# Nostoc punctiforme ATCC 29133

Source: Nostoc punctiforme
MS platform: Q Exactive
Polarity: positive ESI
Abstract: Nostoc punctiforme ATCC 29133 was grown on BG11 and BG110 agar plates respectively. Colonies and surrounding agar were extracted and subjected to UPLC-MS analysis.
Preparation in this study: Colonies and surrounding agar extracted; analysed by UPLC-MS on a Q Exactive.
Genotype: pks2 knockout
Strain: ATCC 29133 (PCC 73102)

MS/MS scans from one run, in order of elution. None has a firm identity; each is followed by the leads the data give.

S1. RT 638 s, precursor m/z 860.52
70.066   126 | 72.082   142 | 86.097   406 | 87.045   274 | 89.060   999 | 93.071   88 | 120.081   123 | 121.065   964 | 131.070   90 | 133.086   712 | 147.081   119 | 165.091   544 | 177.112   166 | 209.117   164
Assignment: By mass alone: 133.086 C6H13O3+, 121.065 C8H9O+, 93.071 C7H9+, 89.060 C4H9O2+, 87.045 C4H7O2+, 86.097 C5H12N+, 72.082 C4H10N+, 70.066 C4H8N+. Often a marker: 133.086 (polyethylene glycol unit), 89.060 (polyethylene glycol unit); isomers are possible.

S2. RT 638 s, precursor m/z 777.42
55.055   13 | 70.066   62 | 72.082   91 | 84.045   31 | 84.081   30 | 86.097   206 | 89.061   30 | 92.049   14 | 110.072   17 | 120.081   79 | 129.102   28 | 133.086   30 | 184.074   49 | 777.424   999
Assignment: By mass alone: 89.061 C4H9O2+, 86.097 C5H12N+, 84.081 C5H10N+, 84.045 C4H6NO+, 72.082 C4H10N+, 70.066 C4H8N+. Often a marker: 84.045 (glutamate or glutamine fragment), 70.066 (proline immonium); isomers are possible.

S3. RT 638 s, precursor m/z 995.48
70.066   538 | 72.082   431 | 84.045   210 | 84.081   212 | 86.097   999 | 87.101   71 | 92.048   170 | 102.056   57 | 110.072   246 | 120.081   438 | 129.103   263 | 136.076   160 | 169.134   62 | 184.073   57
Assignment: By mass alone: 169.134 C9H17N2O+, 110.072 C5H8N3+, 102.056 C4H8NO2+, 86.097 C5H12N+, 84.081 C5H10N+, 84.045 C4H6NO+, 72.082 C4H10N+, 70.066 C4H8N+. Often a marker: 110.072 (histidine immonium), 84.081 (lysine or pipecolate immonium), 84.045 (glutamate or glutamine fragment); isomers are possible.

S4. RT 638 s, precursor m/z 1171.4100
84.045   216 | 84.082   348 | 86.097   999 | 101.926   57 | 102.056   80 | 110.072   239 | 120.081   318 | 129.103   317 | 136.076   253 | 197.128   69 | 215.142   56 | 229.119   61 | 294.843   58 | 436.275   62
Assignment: By mass alone: 102.056 C4H8NO2+, 86.097 C5H12N+, 84.082 C5H10N+, 84.045 C4H6NO+. Often a marker: 86.097 (leucine or isoleucine immonium), 84.082 (lysine or pipecolate immonium), 84.045 (glutamate or glutamine fragment); isomers are possible.

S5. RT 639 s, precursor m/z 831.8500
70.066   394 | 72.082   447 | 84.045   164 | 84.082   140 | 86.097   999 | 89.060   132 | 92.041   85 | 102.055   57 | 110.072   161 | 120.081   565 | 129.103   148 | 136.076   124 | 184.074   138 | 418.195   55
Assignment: By mass alone: 110.072 C5H8N3+, 102.055 C4H8NO2+, 89.060 C4H9O2+, 86.097 C5H12N+, 84.082 C5H10N+, 84.045 C4H6NO+, 72.082 C4H10N+, 70.066 C4H8N+. Often a marker: 110.072 (histidine immonium), 84.045 (glutamate or glutamine fragment), 70.066 (proline immonium); isomers are possible.

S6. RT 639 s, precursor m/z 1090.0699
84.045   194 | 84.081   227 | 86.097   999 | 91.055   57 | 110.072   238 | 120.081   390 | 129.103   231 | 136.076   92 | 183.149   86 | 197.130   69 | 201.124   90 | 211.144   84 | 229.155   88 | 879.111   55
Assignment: By mass alone: 136.076 C8H10NO+, 91.055 C7H7+, 86.097 C5H12N+, 84.081 C5H10N+, 84.045 C4H6NO+. Often a marker: 86.097 (leucine or isoleucine immonium), 84.081 (lysine or pipecolate immonium), 84.045 (glutamate or glutamine fragment); isomers are possible.

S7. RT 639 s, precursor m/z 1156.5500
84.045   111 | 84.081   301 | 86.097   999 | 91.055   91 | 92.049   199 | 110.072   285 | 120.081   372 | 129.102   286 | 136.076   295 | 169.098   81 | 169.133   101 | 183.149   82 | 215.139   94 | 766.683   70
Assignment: By mass alone: 110.072 C5H8N3+, 91.055 C7H7+, 86.097 C5H12N+, 84.081 C5H10N+, 84.045 C4H6NO+. Often a marker: 110.072 (histidine immonium), 86.097 (leucine or isoleucine immonium), 84.081 (lysine or pipecolate immonium); isomers are possible.

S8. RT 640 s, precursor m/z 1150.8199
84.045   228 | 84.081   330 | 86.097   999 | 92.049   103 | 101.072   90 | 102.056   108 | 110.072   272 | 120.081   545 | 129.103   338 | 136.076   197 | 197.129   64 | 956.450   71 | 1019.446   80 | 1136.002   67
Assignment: By mass alone: 110.072 C5H8N3+, 102.056 C4H8NO2+, 101.072 C4H9N2O+, 86.097 C5H12N+, 84.081 C5H10N+, 84.045 C4H6NO+. Often a marker: 110.072 (histidine immonium), 86.097 (leucine or isoleucine immonium), 84.081 (lysine or pipecolate immonium); isomers are possible.

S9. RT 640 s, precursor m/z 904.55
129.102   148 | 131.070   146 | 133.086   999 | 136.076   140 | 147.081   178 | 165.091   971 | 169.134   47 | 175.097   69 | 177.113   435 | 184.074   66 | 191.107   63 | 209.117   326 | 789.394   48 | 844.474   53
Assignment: By mass alone: 136.076 C8H10NO+, 133.086 C6H13O3+. Often a marker: 133.086 (polyethylene glycol unit); isomers are possible.

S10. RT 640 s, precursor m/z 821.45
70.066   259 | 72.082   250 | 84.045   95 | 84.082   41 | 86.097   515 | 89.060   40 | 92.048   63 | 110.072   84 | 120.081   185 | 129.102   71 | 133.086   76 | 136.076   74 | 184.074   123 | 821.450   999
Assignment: By mass alone: 133.086 C6H13O3+, 110.072 C5H8N3+, 89.060 C4H9O2+, 86.097 C5H12N+, 84.082 C5H10N+, 84.045 C4H6NO+, 72.082 C4H10N+, 70.066 C4H8N+. Often a marker: 110.072 (histidine immonium), 84.045 (glutamate or glutamine fragment), 70.066 (proline immonium); isomers are possible.

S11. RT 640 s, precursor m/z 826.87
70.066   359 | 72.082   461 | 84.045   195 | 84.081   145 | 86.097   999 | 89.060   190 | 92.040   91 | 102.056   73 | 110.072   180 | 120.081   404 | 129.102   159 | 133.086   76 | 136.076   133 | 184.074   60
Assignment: By mass alone: 133.086 C6H13O3+, 110.072 C5H8N3+, 102.056 C4H8NO2+, 89.060 C4H9O2+, 86.097 C5H12N+, 84.081 C5H10N+, 84.045 C4H6NO+, 72.082 C4H10N+, 70.066 C4H8N+. Often a marker: 110.072 (histidine immonium), 89.060 (polyethylene glycol unit), 84.045 (glutamate or glutamine fragment); isomers are possible.

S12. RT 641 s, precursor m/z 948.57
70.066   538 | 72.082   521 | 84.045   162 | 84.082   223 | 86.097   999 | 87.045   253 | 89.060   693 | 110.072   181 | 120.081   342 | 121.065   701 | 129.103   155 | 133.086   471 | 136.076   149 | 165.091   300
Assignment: By mass alone: 133.086 C6H13O3+, 121.065 C8H9O+, 110.072 C5H8N3+, 89.060 C4H9O2+, 87.045 C4H7O2+, 86.097 C5H12N+, 84.082 C5H10N+, 84.045 C4H6NO+, 72.082 C4H10N+, 70.066 C4H8N+. Often a marker: 133.086 (polyethylene glycol unit), 110.072 (histidine immonium), 89.060 (polyethylene glycol unit); isomers are possible.

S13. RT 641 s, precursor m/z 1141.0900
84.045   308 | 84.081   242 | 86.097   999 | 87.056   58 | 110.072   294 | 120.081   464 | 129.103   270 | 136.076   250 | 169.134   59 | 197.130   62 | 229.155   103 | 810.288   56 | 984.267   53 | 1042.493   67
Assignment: By mass alone: 169.134 C9H17N2O+, 136.076 C8H10NO+, 87.056 C3H7N2O+, 86.097 C5H12N+, 84.081 C5H10N+, 84.045 C4H6NO+. Often a marker: 136.076 (tyrosine immonium), 86.097 (leucine or isoleucine immonium), 84.081 (lysine or pipecolate immonium); isomers are possible.

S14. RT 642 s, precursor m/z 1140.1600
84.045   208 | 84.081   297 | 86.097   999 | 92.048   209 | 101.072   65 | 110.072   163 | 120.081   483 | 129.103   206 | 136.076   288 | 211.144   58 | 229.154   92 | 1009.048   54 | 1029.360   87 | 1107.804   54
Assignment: By mass alone: 136.076 C8H10NO+, 101.072 C4H9N2O+, 86.097 C5H12N+, 84.081 C5H10N+, 84.045 C4H6NO+. Often a marker: 136.076 (tyrosine immonium), 86.097 (leucine or isoleucine immonium), 84.081 (lysine or pipecolate immonium); isomers are possible.

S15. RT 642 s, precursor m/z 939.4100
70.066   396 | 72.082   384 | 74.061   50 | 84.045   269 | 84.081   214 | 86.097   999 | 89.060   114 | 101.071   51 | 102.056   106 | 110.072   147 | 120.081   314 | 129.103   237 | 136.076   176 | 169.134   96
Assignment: By mass alone: 110.072 C5H8N3+, 102.056 C4H8NO2+, 101.071 C4H9N2O+, 89.060 C4H9O2+, 86.097 C5H12N+, 84.081 C5H10N+, 84.045 C4H6NO+, 74.061 C3H8NO+, 72.082 C4H10N+, 70.066 C4H8N+. Often a marker: 86.097 (leucine or isoleucine immonium), 84.081 (lysine or pipecolate immonium), 84.045 (glutamate or glutamine fragment); isomers are possible.

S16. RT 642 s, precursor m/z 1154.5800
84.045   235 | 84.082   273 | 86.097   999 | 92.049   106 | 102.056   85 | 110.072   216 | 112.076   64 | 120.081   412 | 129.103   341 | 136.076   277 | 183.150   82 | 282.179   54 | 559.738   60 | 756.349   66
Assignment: By mass alone: 112.076 C6H10NO+, 110.072 C5H8N3+, 102.056 C4H8NO2+, 92.049 C6H6N+, 86.097 C5H12N+, 84.082 C5H10N+, 84.045 C4H6NO+. Often a marker: 110.072 (histidine immonium), 86.097 (leucine or isoleucine immonium), 84.082 (lysine or pipecolate immonium); isomers are possible.

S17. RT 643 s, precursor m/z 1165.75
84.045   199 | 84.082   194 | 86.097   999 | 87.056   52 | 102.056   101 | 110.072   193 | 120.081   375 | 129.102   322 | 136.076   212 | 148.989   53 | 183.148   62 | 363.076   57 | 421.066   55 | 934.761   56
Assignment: By mass alone: 136.076 C8H10NO+, 102.056 C4H8NO2+, 87.056 C3H7N2O+, 86.097 C5H12N+, 84.082 C5H10N+, 84.045 C4H6NO+. Often a marker: 136.076 (tyrosine immonium), 86.097 (leucine or isoleucine immonium), 84.082 (lysine or pipecolate immonium); isomers are possible.

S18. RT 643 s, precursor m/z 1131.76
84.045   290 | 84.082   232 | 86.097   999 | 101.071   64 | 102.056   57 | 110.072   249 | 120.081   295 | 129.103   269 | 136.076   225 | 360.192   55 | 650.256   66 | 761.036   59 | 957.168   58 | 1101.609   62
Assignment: By mass alone: 136.076 C8H10NO+, 102.056 C4H8NO2+, 101.071 C4H9N2O+, 86.097 C5H12N+, 84.082 C5H10N+, 84.045 C4H6NO+. Often a marker: 136.076 (tyrosine immonium), 86.097 (leucine or isoleucine immonium), 84.082 (lysine or pipecolate immonium); isomers are possible.

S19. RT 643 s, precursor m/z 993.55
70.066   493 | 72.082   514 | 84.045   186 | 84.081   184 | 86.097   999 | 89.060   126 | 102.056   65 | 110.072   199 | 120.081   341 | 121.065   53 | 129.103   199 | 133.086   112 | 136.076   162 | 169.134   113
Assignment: By mass alone: 136.076 C8H10NO+, 133.086 C6H13O3+, 121.065 C8H9O+, 102.056 C4H8NO2+, 89.060 C4H9O2+, 86.097 C5H12N+, 84.081 C5H10N+, 84.045 C4H6NO+, 72.082 C4H10N+, 70.066 C4H8N+. Often a marker: 136.076 (tyrosine immonium), 86.097 (leucine or isoleucine immonium), 84.081 (lysine or pipecolate immonium); isomers are possible.

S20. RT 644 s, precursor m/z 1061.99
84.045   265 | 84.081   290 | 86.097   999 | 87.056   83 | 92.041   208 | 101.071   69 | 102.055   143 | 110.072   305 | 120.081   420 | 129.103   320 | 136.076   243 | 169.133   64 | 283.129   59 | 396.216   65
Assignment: By mass alone: 110.072 C5H8N3+, 102.055 C4H8NO2+, 101.071 C4H9N2O+, 87.056 C3H7N2O+, 86.097 C5H12N+, 84.081 C5H10N+, 84.045 C4H6NO+. Often a marker: 110.072 (histidine immonium), 86.097 (leucine or isoleucine immonium), 84.081 (lysine or pipecolate immonium); isomers are possible.

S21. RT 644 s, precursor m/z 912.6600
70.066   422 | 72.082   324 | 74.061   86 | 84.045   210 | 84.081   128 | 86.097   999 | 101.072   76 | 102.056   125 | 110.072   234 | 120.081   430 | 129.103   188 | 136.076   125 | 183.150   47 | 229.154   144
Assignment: By mass alone: 136.076 C8H10NO+, 102.056 C4H8NO2+, 101.072 C4H9N2O+, 86.097 C5H12N+, 84.081 C5H10N+, 84.045 C4H6NO+, 74.061 C3H8NO+, 72.082 C4H10N+, 70.066 C4H8N+. Often a marker: 84.045 (glutamate or glutamine fragment), 70.066 (proline immonium); isomers are possible.

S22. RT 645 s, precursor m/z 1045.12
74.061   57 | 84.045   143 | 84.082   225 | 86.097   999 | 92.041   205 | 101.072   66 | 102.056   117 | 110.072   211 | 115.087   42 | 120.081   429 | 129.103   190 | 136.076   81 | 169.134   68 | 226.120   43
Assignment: By mass alone: 169.134 C9H17N2O+, 136.076 C8H10NO+, 102.056 C4H8NO2+, 101.072 C4H9N2O+, 86.097 C5H12N+, 84.082 C5H10N+, 84.045 C4H6NO+. Often a marker: 86.097 (leucine or isoleucine immonium), 84.082 (lysine or pipecolate immonium); isomers are possible.

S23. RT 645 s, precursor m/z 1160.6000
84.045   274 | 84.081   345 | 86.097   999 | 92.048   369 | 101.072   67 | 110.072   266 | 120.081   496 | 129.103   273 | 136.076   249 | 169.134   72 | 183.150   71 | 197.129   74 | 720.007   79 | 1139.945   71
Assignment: By mass alone: 169.134 C9H17N2O+, 101.072 C4H9N2O+, 86.097 C5H12N+, 84.081 C5H10N+, 84.045 C4H6NO+. Often a marker: 86.097 (leucine or isoleucine immonium), 84.081 (lysine or pipecolate immonium), 84.045 (glutamate or glutamine fragment); isomers are possible.

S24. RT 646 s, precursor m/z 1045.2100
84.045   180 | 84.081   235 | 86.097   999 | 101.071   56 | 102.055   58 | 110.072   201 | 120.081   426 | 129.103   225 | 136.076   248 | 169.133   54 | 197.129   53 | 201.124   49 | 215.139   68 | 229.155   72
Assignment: By mass alone: 102.055 C4H8NO2+, 101.071 C4H9N2O+, 86.097 C5H12N+, 84.081 C5H10N+, 84.045 C4H6NO+. Often a marker: 86.097 (leucine or isoleucine immonium), 84.081 (lysine or pipecolate immonium), 84.045 (glutamate or glutamine fragment); isomers are possible.

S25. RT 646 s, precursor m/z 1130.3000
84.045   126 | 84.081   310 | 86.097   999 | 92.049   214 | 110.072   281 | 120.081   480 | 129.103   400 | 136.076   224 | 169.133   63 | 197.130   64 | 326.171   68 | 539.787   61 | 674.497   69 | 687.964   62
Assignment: By mass alone: 136.076 C8H10NO+, 86.097 C5H12N+, 84.081 C5H10N+, 84.045 C4H6NO+. Often a marker: 136.076 (tyrosine immonium), 86.097 (leucine or isoleucine immonium), 84.081 (lysine or pipecolate immonium); isomers are possible.

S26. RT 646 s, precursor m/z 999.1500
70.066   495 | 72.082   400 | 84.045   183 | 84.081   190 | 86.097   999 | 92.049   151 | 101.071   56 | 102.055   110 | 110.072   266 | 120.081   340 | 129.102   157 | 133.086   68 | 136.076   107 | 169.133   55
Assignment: By mass alone: 136.076 C8H10NO+, 102.055 C4H8NO2+, 101.071 C4H9N2O+, 86.097 C5H12N+, 84.081 C5H10N+, 84.045 C4H6NO+, 72.082 C4H10N+, 70.066 C4H8N+. Often a marker: 86.097 (leucine or isoleucine immonium), 84.081 (lysine or pipecolate immonium), 84.045 (glutamate or glutamine fragment); isomers are possible.

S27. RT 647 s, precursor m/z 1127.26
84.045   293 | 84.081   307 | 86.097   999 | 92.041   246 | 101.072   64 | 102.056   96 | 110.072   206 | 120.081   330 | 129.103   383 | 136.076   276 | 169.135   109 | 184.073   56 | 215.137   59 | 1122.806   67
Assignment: By mass alone: 169.135 C9H17N2O+, 136.076 C8H10NO+, 102.056 C4H8NO2+, 101.072 C4H9N2O+, 86.097 C5H12N+, 84.081 C5H10N+, 84.045 C4H6NO+. Often a marker: 136.076 (tyrosine immonium), 84.081 (lysine or pipecolate immonium), 84.045 (glutamate or glutamine fragment); isomers are possible.

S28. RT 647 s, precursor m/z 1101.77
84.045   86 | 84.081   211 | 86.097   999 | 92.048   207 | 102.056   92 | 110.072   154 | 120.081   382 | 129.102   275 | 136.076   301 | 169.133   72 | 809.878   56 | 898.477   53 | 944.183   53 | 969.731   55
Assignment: By mass alone: 102.056 C4H8NO2+, 86.097 C5H12N+, 84.081 C5H10N+, 84.045 C4H6NO+. Often a marker: 86.097 (leucine or isoleucine immonium), 84.081 (lysine or pipecolate immonium); isomers are possible.

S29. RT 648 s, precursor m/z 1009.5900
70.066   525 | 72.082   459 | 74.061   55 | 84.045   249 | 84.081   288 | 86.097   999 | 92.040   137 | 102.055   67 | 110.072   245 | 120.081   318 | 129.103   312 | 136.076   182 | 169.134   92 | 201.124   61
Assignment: By mass alone: 169.134 C9H17N2O+, 136.076 C8H10NO+, 110.072 C5H8N3+, 102.055 C4H8NO2+, 86.097 C5H12N+, 84.081 C5H10N+, 84.045 C4H6NO+, 74.061 C3H8NO+, 72.082 C4H10N+, 70.066 C4H8N+. Often a marker: 136.076 (tyrosine immonium), 110.072 (histidine immonium), 86.097 (leucine or isoleucine immonium); isomers are possible.
